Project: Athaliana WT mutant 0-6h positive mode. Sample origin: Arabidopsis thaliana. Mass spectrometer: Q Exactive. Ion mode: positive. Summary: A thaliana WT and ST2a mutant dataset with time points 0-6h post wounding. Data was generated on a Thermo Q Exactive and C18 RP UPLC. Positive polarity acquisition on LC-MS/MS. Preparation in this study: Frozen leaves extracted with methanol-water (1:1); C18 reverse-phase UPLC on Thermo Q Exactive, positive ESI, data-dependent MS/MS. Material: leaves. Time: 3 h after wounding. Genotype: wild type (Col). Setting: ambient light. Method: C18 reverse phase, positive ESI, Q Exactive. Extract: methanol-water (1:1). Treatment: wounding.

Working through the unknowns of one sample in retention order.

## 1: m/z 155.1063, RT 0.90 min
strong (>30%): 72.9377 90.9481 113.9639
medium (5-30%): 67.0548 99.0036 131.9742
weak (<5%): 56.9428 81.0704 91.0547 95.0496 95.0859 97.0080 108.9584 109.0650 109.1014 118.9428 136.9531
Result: Likely formula C9H14O2 ([M+H]+, ion C9H15O2+). Some main peaks are unassigned, so the spectrum may be mixed.

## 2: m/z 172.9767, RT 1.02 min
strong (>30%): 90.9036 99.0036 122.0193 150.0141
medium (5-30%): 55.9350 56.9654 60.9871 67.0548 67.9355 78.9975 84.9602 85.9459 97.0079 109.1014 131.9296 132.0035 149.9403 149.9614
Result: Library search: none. No confident formula.

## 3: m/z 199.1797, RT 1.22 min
strong (>30%): 74.0970 [C4H12N+] 199.1803 [C11H23N2O+ precursor]
medium (5-30%): 55.0549 [C4H7+] 67.0548 [C5H7+] 69.0704 [C5H9+] 72.0450 [C3H6NO+] 83.0861 [C6H11+] 84.9602 93.0371 97.0080 100.0761 [C5H10NO+ (C6H13N lost)] 106.9923 125.0025 158.0028 175.9843
weak (<5%): 79.0547 [C6H7+] 91.0546 [C7H7+] 93.0704 [C7H9+]
Result: Likely formula C11H22N2O ([M+H]+, ion C11H23N2O+).
Candidates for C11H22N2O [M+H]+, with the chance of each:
- 3-cyclohexyl-1,1-diethylurea, CCN(CC)C(=O)NC1CCCCC1, p=38%
- 1-butyl-3-cyclohexylurea, CCCCNC(=O)NC1CCCCC1, p=5%
- not listed, p=57%

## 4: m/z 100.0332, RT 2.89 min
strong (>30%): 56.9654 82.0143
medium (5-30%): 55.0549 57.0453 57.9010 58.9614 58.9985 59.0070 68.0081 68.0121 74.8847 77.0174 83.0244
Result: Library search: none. No confident formula. By mass alone: 55.0549 C4H7+.

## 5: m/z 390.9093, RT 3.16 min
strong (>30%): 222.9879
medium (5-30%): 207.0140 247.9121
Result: Reads as inorganic or metal-containing ion.

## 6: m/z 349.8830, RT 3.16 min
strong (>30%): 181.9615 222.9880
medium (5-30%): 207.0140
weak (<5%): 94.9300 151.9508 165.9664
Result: Reads as inorganic or metal-containing ion.

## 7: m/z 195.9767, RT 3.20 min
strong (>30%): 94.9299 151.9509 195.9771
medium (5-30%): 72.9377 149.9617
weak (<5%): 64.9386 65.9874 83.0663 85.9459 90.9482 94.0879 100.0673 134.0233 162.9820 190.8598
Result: Reads as inorganic or metal-containing ion.

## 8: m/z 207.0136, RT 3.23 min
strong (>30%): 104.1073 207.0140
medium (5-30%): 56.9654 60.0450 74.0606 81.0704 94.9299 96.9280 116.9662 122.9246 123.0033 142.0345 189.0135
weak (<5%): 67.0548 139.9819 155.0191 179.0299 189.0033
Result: Reads as inorganic or metal-containing ion. A better scan would help confirm this.

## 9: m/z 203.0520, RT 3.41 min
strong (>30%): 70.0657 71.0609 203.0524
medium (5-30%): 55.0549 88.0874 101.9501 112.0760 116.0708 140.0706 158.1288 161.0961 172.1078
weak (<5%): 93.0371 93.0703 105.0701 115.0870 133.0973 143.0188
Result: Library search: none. No confident formula.

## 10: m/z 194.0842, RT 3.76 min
strong (>30%): 62.9905 [CH3OS+] 81.0010 [CH5O2S+] 135.0440 162.0583 [C6H12NO2S+ (CH4O lost)]
medium (5-30%): 55.0549 [C4H7+] 58.0658 [C3H8N+] 82.0656 [C5H8N+] 100.0761 [C5H10NO+ (C2H6O2S lost)] 107.0493 [C7H7O+ (H9NO2S lost)] 180.0687 [C6H14NO3S+ (CH2 lost)]
weak (<5%): 56.0502 60.0814 82.9336 84.0813 [C5H10N+] 111.9771 111.9921 149.0596 170.9723
Result: Likely formula C7H15NO3S ([M+H]+, ion C7H16NO3S+).

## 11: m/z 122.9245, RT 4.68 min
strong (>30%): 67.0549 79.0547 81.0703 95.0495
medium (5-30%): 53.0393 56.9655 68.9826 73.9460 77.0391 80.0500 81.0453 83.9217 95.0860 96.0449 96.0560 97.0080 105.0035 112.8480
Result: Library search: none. No confident formula.

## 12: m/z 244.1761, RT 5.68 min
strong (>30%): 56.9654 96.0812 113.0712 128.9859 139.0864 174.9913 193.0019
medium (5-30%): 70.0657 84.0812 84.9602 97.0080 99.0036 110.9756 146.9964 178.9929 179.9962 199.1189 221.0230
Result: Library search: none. No confident formula. Mass differences fit C2H7N to 199.1189. By mass alone: 113.0712 C5H9N2O+.

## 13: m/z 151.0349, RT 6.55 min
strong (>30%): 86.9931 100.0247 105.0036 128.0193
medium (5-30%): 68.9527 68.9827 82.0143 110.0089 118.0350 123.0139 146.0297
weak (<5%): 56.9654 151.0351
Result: Probably not a sample metabolite as such: magnesium adduct ion, MgC5H7N2O2+.

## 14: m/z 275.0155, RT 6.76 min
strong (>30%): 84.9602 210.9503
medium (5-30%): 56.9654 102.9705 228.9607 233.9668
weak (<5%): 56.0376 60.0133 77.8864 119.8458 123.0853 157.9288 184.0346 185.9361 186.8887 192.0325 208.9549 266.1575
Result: Reads as inorganic or metal-containing ion.

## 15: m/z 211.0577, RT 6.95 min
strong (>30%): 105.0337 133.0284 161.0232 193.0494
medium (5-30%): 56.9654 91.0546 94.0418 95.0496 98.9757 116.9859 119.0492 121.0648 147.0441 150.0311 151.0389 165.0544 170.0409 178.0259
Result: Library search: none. No confident formula. Mass differences fit H2O to 193.0494. By mass alone: 95.0496 C6H7O+.

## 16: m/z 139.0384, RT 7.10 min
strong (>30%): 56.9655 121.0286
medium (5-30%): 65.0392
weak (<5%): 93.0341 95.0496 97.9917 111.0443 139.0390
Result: Likely formula C7H6O3 ([M+H]+, ion C7H7O3+). Some main peaks are unassigned, so the spectrum may be mixed.

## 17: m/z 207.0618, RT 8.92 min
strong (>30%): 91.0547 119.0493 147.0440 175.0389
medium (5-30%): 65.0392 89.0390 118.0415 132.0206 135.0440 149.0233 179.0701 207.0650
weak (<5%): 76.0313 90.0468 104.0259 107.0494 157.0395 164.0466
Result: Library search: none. No confident formula. By mass alone: 91.0547 C7H7+, 65.0392 C5H5+. Often a marker: 91.0547 (benzyl or tropylium); isomers are possible.

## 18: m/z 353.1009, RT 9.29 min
strong (>30%): 178.0774 [C14H10+•] 205.0646 [C15H9O+] 234.0675 [C16H10O2+•] 277.0856 [C18H13O3+ (C2H4O3 lost)] 278.0571 [C17H10O4+•] 321.0754 [C19H13O5+ (CH4O lost)] 353.1016 [C20H17O6+ precursor]
medium (5-30%): 206.0725 [C15H10O+•] 218.0722 [C16H10O+•] 218.1023 233.0595 [C16H9O2+] 249.0542 249.0903 250.0618 262.0618 292.0721 293.0806 [C18H13O4+ (C2H4O2 lost)] 307.0956
Result: Likely formula C20H16O6 ([M+H]+, ion C20H17O6+).

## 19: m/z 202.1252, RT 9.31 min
strong (>30%): 93.0703 [C7H9+] 138.1276 [C9H16N+ (CH4OS lost)] 202.1258 [C10H20NOS+ precursor]
medium (5-30%): 55.0549 [C4H7+] 55.9350 65.0062 [CH5OS+] 67.0548 [C5H7+] 72.9377 79.0547 [C6H7+] 81.0703 [C6H9+] 82.0657 [C5H8N+] 84.9602 95.0859 [C7H11+] 96.0812 [C6H10N+] 101.9502 121.1013 [C9H13+ (CH7NOS lost)] 128.9509 146.9613
Result: Tentatively 9-methanesulfinylnonanenitrile, C[S+]([O-])CCCCCCCCC#N (C10H19NOS, [M+H]+).
Candidates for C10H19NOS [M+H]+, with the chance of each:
- 9-methanesulfinylnonanenitrile, C[S+]([O-])CCCCCCCCC#N, p=66%
- not listed, p=34%

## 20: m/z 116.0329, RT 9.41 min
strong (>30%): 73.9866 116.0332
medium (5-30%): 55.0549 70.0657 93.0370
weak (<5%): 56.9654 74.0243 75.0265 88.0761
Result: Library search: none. No confident formula. Mass differences fit C3H6 to 73.9866.

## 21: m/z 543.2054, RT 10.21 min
strong (>30%): 133.1011 [C10H13+] 137.0960 [C9H13O+] 151.1116 [C10H15O+] 191.1429 [C13H19O+]
medium (5-30%): 69.0340 [C4H5O+] 79.0548 [C6H7+] 81.0339 [C5H5O+] 81.0704 [C6H9+] 91.0546 [C7H7+] 97.0288 [C5H5O2+] 105.0700 [C8H9+] 107.0858 [C8H11+] 109.0287 [C6H5O2+] 109.1015 [C8H13+] 121.1012 [C9H13+] 127.0389 [C6H7O3+] 135.0805 [C9H11O+] 149.1324 [C11H17+]
Result: Likely formula C25H34O13 ([M+H]+, ion C25H35O13+).
Candidates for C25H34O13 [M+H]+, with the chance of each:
- CC1=CC(=O)CC(C)(C)C1C=CC(C)OC1OC(COC(=O)CC(=O)O)C(O)C(OC(=O)CC(=O)O)C1O (in silico), p=11%
- not listed, p=89%

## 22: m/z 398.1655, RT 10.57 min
strong (>30%): 55.0549 [C4H7+] 67.0548 [C5H7+] 69.0705 [C5H9+] 79.0548 [C6H7+] 82.0657 [C5H8N+] 85.0289 [C4H5O2+] 93.0703 [C7H9+] 96.0812 [C6H10N+] 138.1277 [C9H16N+]
medium (5-30%): 61.0113 [C2H5S+] 69.0341 [C4H5O+] 81.0704 [C6H9+] 91.0547 [C7H7+] 95.0859 [C7H11+] 97.0287 [C5H5O2+] 121.1013 [C9H13+] 155.0889 [C9H15S+] 236.1134
Result: Tentatively 8-methylthiooctylglucosinolate, CSCCCCCCCCC(=NO)SC1OC(CO)C(O)C(O)C1O or a related isomer (C16H31NO6S2, [M+H]+).
Candidates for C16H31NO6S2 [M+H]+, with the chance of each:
- 8-methylthiooctylglucosinolate, CSCCCCCCCCC(=NO)SC1OC(CO)C(O)C(O)C1O, p=16%
- not listed, p=84%

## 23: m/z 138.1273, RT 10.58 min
strong (>30%): 55.9350 138.1276 [C9H16N+ precursor]
medium (5-30%): 55.0548 [C4H7+ (C5H9N lost)] 67.0548 [C5H7+ (C4H9N lost)] 79.0547 [C6H7+ (C3H9N lost)] 81.0704 [C6H9+ (C3H7N lost)] 82.0657 [C5H8N+ (C4H8 lost)] 93.0703 [C7H9+ (C2H7N lost)] 95.0859 [C7H11+ (C2H5N lost)] 96.0812 [C6H10N+ (C3H6 lost)] 121.1013 [C9H13+ (NH3 lost)] 128.9509
weak (<5%): 56.0501 [C3H6N+ (C6H10 lost)] 69.0704 [C5H9+ (C4H7N lost)] 70.0657 [C4H8N+ (C5H8 lost)] 91.0546 109.0889 110.0968 [C7H12N+ (C2H4 lost)]
Result: Composition C9H16N+; not identified further. May be an in-source fragment.

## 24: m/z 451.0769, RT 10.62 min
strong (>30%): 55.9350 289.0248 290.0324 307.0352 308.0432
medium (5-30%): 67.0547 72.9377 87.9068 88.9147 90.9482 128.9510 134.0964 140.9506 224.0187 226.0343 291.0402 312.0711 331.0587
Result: Probably not a sample metabolite as such: iron adduct ion, FeC15H25NO11+.

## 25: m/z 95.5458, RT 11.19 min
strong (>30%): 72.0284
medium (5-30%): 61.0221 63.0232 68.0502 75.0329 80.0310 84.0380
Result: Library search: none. No confident formula.
